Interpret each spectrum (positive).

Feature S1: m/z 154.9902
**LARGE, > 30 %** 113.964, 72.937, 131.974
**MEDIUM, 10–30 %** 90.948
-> Reads as inorganic or metal-containing ion. (p = 0.80). Retention 0.2 min.

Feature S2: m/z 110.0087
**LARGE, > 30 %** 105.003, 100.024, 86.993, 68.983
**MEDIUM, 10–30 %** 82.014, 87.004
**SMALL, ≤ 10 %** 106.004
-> Reads as magnesium adduct ion (MgC3H4NO2+). (p = 0.96). Retention 0.2 min.

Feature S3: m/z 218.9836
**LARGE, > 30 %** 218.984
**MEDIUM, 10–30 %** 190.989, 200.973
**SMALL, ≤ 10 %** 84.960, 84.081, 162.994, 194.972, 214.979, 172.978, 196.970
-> Best ion formula, uncertain: C7H4N2NaO3S+. This spectrum alone may not be enough to confirm it. (p = 0.69). Retention 0.2 min.
Peak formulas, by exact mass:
  m/z 162.994 C5H4N2NaOS+ (C2O2 lost)
  m/z 190.989 C6H4N2NaO2S+ (CO lost)
  m/z 218.984 precursor

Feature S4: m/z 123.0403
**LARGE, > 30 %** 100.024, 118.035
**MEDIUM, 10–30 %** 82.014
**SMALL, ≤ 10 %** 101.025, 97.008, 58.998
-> Reads as magnesium adduct ion (MgC4H7N2O+). (p = 0.89). Retention 0.2 min.

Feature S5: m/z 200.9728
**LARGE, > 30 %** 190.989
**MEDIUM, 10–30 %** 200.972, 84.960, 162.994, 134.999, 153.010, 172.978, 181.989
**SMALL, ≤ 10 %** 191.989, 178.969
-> Reads as magnesium adduct ion (MgC8H3NO2S+). (p = 0.62). Retention 0.2 min.

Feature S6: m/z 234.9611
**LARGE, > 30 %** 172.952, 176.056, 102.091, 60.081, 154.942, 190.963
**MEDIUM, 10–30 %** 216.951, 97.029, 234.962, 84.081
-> Reads as inorganic or metal-containing ion. A better scan would help confirm this. (p = 0.78). Retention 0.2 min.

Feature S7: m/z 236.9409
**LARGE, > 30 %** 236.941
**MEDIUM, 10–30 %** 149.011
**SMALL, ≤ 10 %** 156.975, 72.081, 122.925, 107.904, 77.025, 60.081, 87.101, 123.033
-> Reads as inorganic or metal-containing ion. A better scan would help confirm this. (p = 0.78). Retention 0.3 min.

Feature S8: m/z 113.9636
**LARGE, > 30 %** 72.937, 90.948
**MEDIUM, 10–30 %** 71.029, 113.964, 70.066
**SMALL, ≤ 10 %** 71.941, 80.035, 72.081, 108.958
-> Reads as iron adduct ion (FeC2H4NO+). (p = 0.97). Retention 0.3 min.

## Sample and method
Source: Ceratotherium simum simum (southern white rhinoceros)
Instrument: Q Exactive
Latitude and longitude as deposited: 32.88 N, 117.23 W
Health: healthy
Setting: zoo
Sex: female
Material: feces
Method: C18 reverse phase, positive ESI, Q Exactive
Extract: methanol-water (1:1)
Data set: SD Zoo - Rhino fecal samples 2019
